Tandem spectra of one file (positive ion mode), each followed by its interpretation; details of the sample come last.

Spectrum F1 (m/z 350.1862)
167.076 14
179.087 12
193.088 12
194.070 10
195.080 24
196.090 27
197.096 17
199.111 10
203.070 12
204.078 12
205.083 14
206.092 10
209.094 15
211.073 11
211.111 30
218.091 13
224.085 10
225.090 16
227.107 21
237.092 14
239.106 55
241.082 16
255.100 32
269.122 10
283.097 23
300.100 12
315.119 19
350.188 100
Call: Tentative formulas, best first: C21H24N3O2+ 0.52. If right, neutral C21H23N3O2, [M+H]+. If C21H24N3O2+: assigned ions: 239.106 C16H15O2+, 237.092 C16H13O2+, 227.107 C15H15O2+, 225.090 C15H13O2+, 218.091 C11H12N3O2+, 211.111 C15H15O+, 206.092 C10H12N3O2+, 204.078 C10H10N3O2+, 197.096 C14H13O+, 195.080 C14H11O+, 194.070 C12H8N3+, 179.087 C14H11+. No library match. Observed at 2.7 min.

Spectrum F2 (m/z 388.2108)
89.060 66
90.064 6
95.086 4 C7H11+
133.087 100
134.089 7
177.113 35
371.224 11
Call: Tentative composition C22H30NO5+. Estimated probability 0.64. Observed at 2.8 min.

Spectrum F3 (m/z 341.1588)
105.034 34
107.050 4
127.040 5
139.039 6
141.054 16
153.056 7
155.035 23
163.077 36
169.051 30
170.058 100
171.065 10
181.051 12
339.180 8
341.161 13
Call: Tentative formulas, best first: C17H25O7+ 0.48. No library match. Observed at 3.6 min.

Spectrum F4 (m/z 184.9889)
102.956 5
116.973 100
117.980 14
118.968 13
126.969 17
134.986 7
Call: Reads as inorganic or metal-containing ion. Estimated probability 0.80. Observed at 10.8 min.

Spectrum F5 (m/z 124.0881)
83.062 24 C4H7N2+ (C2H3N lost)
84.064 4
106.066 6
107.060 13 C6H7N2+ (NH3 lost)
108.070 5
122.091 4
124.088 100 C6H10N3+ precursor
Call: Tentative composition C6H10N3+. A better scan would help confirm this. Estimated probability 0.83. Observed at 12.2 min.

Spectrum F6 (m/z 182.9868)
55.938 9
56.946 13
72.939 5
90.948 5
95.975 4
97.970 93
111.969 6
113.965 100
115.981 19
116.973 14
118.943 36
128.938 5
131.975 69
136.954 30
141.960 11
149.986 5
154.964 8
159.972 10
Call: Reads as inorganic or metal-containing ion. Estimated probability 0.80. Observed at 12.4 min.

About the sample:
Sample origin: Homo sapiens
Instrument: maXis
Preparation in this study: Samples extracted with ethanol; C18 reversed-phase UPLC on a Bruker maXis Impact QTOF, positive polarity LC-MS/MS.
Clinical group: healthy late preterm infant
Material: skin swab
Method: C18 RP-UPLC maXis Impact positive mode
